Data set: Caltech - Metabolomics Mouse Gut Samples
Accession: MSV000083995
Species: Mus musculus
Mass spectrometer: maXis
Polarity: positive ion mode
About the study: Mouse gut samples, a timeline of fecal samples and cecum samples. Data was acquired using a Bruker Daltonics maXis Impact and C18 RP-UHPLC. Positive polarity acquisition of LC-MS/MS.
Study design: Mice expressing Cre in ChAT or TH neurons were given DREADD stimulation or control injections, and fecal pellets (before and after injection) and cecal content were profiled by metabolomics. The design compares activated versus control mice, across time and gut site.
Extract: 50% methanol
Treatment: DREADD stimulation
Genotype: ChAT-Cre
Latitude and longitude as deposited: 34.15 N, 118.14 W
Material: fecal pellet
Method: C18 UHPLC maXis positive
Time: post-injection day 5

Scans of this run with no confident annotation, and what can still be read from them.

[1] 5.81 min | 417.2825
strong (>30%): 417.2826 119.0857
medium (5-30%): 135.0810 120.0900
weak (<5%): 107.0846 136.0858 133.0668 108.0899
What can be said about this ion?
Ion formula probably C20H42NaO7+. This ion alone may not settle the call. Confidence 0.69.

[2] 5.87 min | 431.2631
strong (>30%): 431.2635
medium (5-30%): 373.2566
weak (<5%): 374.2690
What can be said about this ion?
Ion C20H40NaO8+, likely [M+Na]+ of C20H40O8; structure open. Class: Carboxylic acids and derivatives. Confidence 0.94.
Candidates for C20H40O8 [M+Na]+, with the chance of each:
CCCCCCCCOCCOCCOCCOCCOCCOCC(=O)O: 46%
none of these: 54%

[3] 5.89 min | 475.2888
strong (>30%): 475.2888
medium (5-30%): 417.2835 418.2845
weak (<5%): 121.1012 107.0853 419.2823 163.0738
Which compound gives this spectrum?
[M+Na]+ of C22H44O9; best candidate, uncertain: CCCCCCCCOCCOCCOCCOCCOCCOCCOCC(=O)O. This scan alone may not settle the call. Confidence 0.57.
Candidates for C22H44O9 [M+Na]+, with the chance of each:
CCCCCCCCOCCOCCOCCOCCOCCOCCOCC(=O)O: 57%
none of these: 43%

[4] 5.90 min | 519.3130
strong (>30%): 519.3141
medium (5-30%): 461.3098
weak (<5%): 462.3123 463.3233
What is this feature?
[M+Na]+ of C24H48O10; best candidate, uncertain: CCCCCCCCOCCOCCOCCOCCOCCOCCOCCOCC(=O)O. Class: Carboxylic acids and derivatives. Confidence 0.60.
Candidates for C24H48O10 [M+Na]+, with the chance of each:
CCCCCCCCOCCOCCOCCOCCOCCOCCOCCOCC(=O)O: 60%
none of these: 40%

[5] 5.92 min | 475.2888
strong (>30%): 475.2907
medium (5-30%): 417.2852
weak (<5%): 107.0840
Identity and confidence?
[M+Na]+ of C22H44O9; best candidate, uncertain: CCCCCCCCOCCOCCOCCOCCOCCOCCOCC(=O)O. This scan alone may not settle the call. Confidence 0.57.
Candidates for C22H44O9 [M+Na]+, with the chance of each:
CCCCCCCCOCCOCCOCCOCCOCCOCCOCC(=O)O: 57%
none of these: 43%

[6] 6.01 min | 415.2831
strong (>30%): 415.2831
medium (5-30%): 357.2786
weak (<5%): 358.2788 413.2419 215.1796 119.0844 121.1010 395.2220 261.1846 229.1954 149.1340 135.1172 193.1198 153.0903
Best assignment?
Likely Deoxycholic acid, CC(CCC(=O)O)C1CCC2C3CCC4CC(O)CCC4(C)C3CC(O)C12C or a close isomer (C24H40O4, [M+Na]+). Class: Steroids and steroid derivatives. Confidence 0.83.
Candidates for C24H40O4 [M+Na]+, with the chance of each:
Deoxycholic acid, CC(CCC(=O)O)C1CCC2C3CCC4CC(O)CCC4(C)C3CC(O)C12C: 32%
CC(CCC(=O)O)C1CCC2C3CCC4CC(O)CCC4(C)C3C(O)CC12C: 8%
CC(CCC(=O)O)C1CC(O)C2C3CCC4CC(O)CCC4(C)C3CCC12C: 4%
Avideoxycholic acid, CC(CCC(=O)O)C1C(O)CC2C3CCC4CC(O)CCC4(C)C3CCC21C: 4%
1beta,3alpha-Dihydroxy-5beta-cholan-24-oic Acid, CC(CCC(=O)O)C1CCC2C3CCC4CC(O)CC(O)C4(C)C3CCC12C: 3%
none of these: 49%

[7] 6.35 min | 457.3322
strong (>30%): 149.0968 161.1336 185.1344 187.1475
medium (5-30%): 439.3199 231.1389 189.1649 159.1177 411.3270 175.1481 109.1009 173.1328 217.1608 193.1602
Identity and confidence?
Mass differences fit CH2O2 to 411.3270. Ion C29H45O4+, likely [M+H]+ of C29H44O4; structure open. Confidence 0.84.
Candidates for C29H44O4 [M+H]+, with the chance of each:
30-Norhederagenin, C=C1CCC2(C(=O)O)CCC3(C)C(=CCC4C5(C)CCC(O)C(C)(CO)C5CCC43C)C2C1: 11%
CC(C)=CCCC1=C2C(CC3(C)C2CC(O)C2C4(C)CCC(O)C(C)C4CCC23C)OC1=O: 4%
none of these: 85%

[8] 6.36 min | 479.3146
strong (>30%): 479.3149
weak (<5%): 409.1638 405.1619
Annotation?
Ion formula C29H44NaO4+; adduct and structure open. This ion alone may not settle the call.

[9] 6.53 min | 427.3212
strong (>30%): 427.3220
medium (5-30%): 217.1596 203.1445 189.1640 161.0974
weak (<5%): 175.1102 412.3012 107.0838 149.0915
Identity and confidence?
Ion formula probably C28H43O3+. Confidence 0.82.
Candidates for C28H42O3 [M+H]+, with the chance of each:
CCCCCCCOc1c(C(C)=CC=CC(C)=CC(=O)O)cc(C(C)C)cc1C(C)C: 11%
CCCCCOc1c(C(C)=CC=CC(C)=CC(=O)O)cc(C(C)(C)C)cc1C(C)(C)C: 5%
none of these: 84%

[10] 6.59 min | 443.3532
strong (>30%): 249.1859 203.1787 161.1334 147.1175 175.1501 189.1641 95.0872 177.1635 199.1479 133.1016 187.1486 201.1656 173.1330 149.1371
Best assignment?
Ion formula C29H47O3+; adduct and structure open.

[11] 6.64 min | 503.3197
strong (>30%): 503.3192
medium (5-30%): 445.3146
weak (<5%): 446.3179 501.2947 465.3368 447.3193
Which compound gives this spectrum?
Ion C24H48NaO9+, likely [M+Na]+ of C24H48O9; structure open. This scan alone may not settle the call. Confidence 0.74.
Candidates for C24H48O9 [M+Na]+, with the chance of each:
CCCCCCCCCCOCCOCCOCCOCCOCCOCCOCC(=O)O: 33%
none of these: 67%

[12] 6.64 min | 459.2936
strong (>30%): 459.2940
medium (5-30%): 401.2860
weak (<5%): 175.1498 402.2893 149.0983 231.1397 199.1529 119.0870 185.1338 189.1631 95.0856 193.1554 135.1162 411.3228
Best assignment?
Ion formula probably C22H44NaO8+. This scan alone may not settle the call.

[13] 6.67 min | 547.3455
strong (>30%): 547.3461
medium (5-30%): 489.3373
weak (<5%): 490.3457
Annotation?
Ion formula probably C26H52NaO10+. This scan alone may not settle the call.

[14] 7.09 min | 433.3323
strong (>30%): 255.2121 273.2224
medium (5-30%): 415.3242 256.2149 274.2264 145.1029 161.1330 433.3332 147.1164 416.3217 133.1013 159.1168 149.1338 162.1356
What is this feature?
[M+H]+ of C27H44O4; a weak lead is Barbourgenin, CC1C2C(CC3C4CCC5CC(O)CCC5(C)C4CCC32C)OC12CCC(CO)CO2 or something close to it. Confidence 0.50.

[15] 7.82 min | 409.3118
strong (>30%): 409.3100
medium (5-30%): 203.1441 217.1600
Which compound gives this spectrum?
Ion formula probably C28H41O2+. This scan alone may not settle the call. Confidence 0.84.

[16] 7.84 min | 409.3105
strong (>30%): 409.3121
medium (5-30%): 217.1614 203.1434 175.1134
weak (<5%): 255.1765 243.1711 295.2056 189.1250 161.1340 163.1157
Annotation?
Ion formula probably C28H41O2+. This scan alone may not settle the call.

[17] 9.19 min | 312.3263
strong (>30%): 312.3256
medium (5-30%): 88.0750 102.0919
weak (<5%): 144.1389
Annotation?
[M+H]+ of C20H41NO; a weak lead is 4-hexadecylmorpholine, CCCCCCCCCCCCCCCCN1CCOCC1 or something close to it. Confidence 0.50.
Candidates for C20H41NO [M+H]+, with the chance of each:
4-hexadecylmorpholine, CCCCCCCCCCCCCCCCN1CCOCC1: 50%
Icosanamide, CCCCCCCCCCCCCCCCCCCC(N)=O: 8%
none of these: 42%

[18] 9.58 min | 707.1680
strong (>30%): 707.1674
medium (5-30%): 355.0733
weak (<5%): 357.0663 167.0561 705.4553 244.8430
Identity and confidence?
Reads as siloxane background ion. This scan alone may not settle the call. Confidence 0.93.

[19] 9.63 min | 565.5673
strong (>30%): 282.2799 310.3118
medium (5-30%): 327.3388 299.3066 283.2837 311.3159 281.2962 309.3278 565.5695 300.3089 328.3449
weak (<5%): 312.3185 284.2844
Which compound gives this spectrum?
Likely N-[2-(hexadecanoylamino)ethyl]octadecanamide, CCCCCCCCCCCCCCCCCC(=O)NCCNC(=O)CCCCCCCCCCCCCCC or a close isomer (C36H72N2O2, [M+H]+). Class: Fatty Acyls. Confidence 0.73.
Candidates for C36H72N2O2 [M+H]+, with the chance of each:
N-[2-(hexadecanoylamino)ethyl]octadecanamide, CCCCCCCCCCCCCCCCCC(=O)NCCNC(=O)CCCCCCCCCCCCCCC: 73%
none of these: 27%

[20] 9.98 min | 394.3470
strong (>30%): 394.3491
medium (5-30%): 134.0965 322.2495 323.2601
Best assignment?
Ion formula C28H44N+; adduct and structure open. This scan alone may not settle the call.

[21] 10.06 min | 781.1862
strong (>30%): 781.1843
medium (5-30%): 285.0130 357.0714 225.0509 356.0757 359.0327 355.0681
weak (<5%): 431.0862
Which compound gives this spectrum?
Reads as siloxane background ion. This scan alone may not settle the call. Confidence 0.93.

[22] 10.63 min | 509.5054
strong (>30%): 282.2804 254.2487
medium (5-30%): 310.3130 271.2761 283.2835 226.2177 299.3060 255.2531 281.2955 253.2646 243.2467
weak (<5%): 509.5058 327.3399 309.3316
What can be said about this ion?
[M+H]+ of C32H64N2O2; a weak lead is N-[2-(tetradecanoylamino)ethyl]hexadecanamide, CCCCCCCCCCCCCCCC(=O)NCCNC(=O)CCCCCCCCCCCCC or something close to it. Class: Fatty Acyls. Confidence 0.50.
Candidates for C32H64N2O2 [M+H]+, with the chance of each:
N-[2-(tetradecanoylamino)ethyl]hexadecanamide, CCCCCCCCCCCCCCCC(=O)NCCNC(=O)CCCCCCCCCCCCC: 50%
none of these: 50%

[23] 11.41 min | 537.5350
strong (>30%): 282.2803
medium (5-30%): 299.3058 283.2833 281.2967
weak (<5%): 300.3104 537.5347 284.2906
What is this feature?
[M+H]+ of C34H68N2O2; a weak lead is N-[2-(hexadecanoylamino)ethyl]hexadecanamide, CCCCCCCCCCCCCCCC(=O)NCCNC(=O)CCCCCCCCCCCCCCC or something close to it. Class: Fatty Acyls. Confidence 0.68.
Candidates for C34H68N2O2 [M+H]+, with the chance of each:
N-[2-(hexadecanoylamino)ethyl]hexadecanamide, CCCCCCCCCCCCCCCC(=O)NCCNC(=O)CCCCCCCCCCCCCCC: 68%
none of these: 32%

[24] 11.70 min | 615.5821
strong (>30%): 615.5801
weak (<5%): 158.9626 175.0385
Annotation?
Reads as inorganic or metal-containing ion. This scan alone may not settle the call. Confidence 0.78.

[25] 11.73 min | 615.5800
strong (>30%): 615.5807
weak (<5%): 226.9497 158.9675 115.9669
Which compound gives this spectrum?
Reads as inorganic or metal-containing ion. This scan alone may not settle the call. Confidence 0.78.

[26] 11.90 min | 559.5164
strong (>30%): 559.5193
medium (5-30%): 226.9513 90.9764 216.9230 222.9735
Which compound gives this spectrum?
Reads as inorganic or metal-containing ion. Confidence 0.65.

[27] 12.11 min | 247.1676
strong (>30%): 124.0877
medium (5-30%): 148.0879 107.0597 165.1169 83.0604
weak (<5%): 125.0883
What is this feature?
Ion formula probably C12H19N6+. Confidence 0.74.

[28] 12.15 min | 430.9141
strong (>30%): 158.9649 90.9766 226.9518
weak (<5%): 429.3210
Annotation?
Probably not a sample metabolite as such: salt cluster ion, C6H6O12Na7+. Confidence 0.84.

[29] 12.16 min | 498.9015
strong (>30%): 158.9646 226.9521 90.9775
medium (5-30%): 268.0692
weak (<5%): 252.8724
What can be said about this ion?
Probably not a sample metabolite as such: salt cluster ion, C7H3O10F6Na6+. Confidence 0.96.
